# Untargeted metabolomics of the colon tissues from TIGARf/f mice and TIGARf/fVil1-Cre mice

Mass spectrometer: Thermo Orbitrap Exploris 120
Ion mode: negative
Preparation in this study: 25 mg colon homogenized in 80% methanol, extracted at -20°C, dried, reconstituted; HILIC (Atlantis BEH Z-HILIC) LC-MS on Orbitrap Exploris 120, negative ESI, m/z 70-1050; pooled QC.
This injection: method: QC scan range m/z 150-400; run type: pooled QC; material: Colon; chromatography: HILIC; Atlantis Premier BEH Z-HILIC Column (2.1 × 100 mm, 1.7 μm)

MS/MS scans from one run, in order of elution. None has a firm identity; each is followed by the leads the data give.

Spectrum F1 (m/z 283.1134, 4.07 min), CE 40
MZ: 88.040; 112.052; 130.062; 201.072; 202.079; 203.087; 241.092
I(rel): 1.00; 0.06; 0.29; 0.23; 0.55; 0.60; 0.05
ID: No confident match or formula.

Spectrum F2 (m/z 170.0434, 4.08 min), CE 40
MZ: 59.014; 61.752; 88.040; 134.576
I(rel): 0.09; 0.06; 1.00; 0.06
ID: Ion formula probably C5H9NNaO4-. Another ion of the same compound would help confirm this.

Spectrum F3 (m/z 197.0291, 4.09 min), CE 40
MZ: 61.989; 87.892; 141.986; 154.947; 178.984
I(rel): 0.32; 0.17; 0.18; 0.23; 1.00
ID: Reads as inorganic or metal-containing ion. The spectrum may be mixed.

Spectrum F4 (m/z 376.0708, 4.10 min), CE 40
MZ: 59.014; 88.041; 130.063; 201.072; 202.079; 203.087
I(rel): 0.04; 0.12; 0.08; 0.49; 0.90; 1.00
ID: Candidate ion formulas, none certain: C17H15ClN3O5- 0.11.

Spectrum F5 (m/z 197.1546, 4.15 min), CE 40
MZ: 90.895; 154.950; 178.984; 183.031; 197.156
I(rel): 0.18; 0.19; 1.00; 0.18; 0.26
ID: Ion formula C12H21O2-; adduct and structure open. Much of the strong signal is not assigned to this ion. The spectrum may be mixed.

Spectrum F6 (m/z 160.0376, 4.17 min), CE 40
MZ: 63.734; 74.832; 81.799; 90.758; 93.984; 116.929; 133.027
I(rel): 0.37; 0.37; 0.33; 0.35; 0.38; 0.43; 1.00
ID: Precursor loses HCN to 133.027. Ion formula probably C5H2N7-. Much of the strong signal is not assigned to this ion.

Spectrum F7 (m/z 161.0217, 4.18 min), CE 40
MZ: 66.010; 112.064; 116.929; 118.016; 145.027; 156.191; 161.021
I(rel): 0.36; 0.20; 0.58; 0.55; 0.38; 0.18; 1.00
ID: Precursor loses HNCO to 118.016. Ion formula probably C5HN6O-. The spectrum may be mixed.

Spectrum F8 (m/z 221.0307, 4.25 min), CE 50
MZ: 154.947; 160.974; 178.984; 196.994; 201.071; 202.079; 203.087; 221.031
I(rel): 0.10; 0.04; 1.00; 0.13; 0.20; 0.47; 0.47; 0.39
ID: Precursor loses C3H6 to 178.984. Ion formula probably C7H9O8-. Another ion of the same compound would help confirm this.

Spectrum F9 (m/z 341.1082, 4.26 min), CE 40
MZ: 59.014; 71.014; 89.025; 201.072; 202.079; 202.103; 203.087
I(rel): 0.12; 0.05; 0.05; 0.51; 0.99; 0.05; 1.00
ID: No annotation.

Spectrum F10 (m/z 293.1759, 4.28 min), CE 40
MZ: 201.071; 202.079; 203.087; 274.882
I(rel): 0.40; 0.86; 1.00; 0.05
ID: Ion formula probably C17H25O4-. Much of the strong signal is not assigned to this ion. The spectrum may be mixed.

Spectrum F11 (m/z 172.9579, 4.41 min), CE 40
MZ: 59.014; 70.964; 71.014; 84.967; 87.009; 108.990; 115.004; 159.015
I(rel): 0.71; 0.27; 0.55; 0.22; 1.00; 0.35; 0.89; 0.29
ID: Unknown.

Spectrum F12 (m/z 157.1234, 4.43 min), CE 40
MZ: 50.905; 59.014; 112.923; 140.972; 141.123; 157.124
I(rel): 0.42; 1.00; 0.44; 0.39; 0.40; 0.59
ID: C9H17O2-; most likely C9H18O2 as [M-H]-. No structure assigned. The spectrum may be mixed.

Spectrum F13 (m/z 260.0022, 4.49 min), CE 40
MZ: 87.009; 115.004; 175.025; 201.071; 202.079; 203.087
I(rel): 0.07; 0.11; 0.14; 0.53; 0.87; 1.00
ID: Unknown.

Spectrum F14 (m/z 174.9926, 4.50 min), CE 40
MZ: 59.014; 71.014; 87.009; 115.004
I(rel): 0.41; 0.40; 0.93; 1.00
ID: No annotation. The spectrum may be mixed.

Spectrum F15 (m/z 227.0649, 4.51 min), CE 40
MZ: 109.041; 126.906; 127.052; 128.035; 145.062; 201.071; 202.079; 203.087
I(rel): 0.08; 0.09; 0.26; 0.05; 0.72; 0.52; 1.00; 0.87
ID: Not annotated.

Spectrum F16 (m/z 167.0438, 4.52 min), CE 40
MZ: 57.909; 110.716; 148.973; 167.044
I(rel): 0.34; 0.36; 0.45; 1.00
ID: Ion formula probably C5H8N2NaO3-. Another ion of the same compound would help confirm this. Much of the strong signal is not assigned to this ion.

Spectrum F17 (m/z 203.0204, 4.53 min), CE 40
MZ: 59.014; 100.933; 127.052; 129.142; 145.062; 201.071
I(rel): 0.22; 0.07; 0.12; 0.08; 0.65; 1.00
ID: No annotation.

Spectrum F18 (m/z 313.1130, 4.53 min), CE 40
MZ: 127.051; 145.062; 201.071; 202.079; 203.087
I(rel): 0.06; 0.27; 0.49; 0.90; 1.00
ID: No confident match or formula.

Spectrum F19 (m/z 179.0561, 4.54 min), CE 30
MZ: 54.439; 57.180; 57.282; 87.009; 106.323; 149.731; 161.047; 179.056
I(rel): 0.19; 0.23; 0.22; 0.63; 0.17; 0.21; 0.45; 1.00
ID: Precursor loses H2O to 161.047. C6H11O6-; most likely C6H12O6 as [M-H]-. No structure assigned. A better scan would help confirm this.
Structure candidates for C6H12O6 [M-H]-, most likely first: 2,3,4,5-tetrahydroxyhexanoic acid, CC(O)C(O)C(O)C(O)C(=O)O 0.39 | myo-Inositol, OC1C(O)C(O)C(O)C(O)C1O 0.18 | not listed 0.43

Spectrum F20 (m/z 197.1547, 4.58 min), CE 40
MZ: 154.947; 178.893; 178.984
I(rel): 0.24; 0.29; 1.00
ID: Ion formula probably C12H21O2-. Much of the strong signal is not assigned to this ion. The spectrum may be mixed.

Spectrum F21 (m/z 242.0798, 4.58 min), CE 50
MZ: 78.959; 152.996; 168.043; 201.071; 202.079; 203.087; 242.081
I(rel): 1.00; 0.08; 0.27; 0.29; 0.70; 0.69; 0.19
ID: Ion formula probably C7H17NO6P-. A better scan would help confirm this. Much of the strong signal is not assigned to this ion.

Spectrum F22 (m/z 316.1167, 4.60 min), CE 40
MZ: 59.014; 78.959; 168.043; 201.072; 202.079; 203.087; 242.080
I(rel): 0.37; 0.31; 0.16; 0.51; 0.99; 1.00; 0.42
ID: Ion formula C10H23NO8P-; adduct and structure open. A better scan would help confirm this. Much of the strong signal is not assigned to this ion.
